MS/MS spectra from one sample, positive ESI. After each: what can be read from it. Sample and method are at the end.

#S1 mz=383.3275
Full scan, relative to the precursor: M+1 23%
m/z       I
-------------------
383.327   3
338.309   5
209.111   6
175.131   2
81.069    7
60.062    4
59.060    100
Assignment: Candidate ion formulas, none certain: C22H43N2O3+, score 0.81. If right, neutral C22H42N2O3, [M+H]+. Under C22H43N2O3+: fragment formulas: 81.069 C6H9+, 59.060 C2H7N2+. Retention 109 s. Energy setting: 20.

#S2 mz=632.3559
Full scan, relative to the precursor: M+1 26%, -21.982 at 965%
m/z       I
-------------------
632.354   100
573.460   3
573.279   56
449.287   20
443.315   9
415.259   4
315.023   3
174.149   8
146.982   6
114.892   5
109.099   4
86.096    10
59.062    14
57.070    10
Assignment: Likely the lipid PC 21:1;O2 (C29H56NO10P, [M+Na]+). (p = 0.78). Retention 111 s. Energy setting: 20.
Fragment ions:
- 632.354: C29H56NNaO10P+ (precursor)
- 573.279: C26H47NaO10P+ (loss of C3H9N)
- 174.149: C9H20NO2+
- 86.096: C5H12N+
- 57.070: C4H9+

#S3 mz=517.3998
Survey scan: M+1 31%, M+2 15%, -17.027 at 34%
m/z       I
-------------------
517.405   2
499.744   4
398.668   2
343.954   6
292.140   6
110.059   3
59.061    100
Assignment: By mass alone: 59.061 C2H7N2+. Candidate ion formulas, none certain: C31H53N2O4+, score 0.12. Retention 113 s. Energy setting: 20.

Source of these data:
Study organism: Mesocricetus auratus
Mass spectrometer: Agilent 6545 QTOF
Study design: Untargeted lipidomics of Syrian hamster brain across hibernation stages: torpor, arousal and euthermic control. The study uses iterative MS/MS to annotate brain lipids and re-identify a methylated lysophosphatidic acid that increases in torpor.
Run details: material: Brain; chromatography: Reversed phase; Agilent InfinityLab Poroshell 120 EC-C18 (100 x 3mm,2.7um)
Data set: Advanced Lipidomics Using UHPLC-ESI-QTOF-MS/MS Reveals Novel Lipids in Hibernating Syrian Hamsters
Accession: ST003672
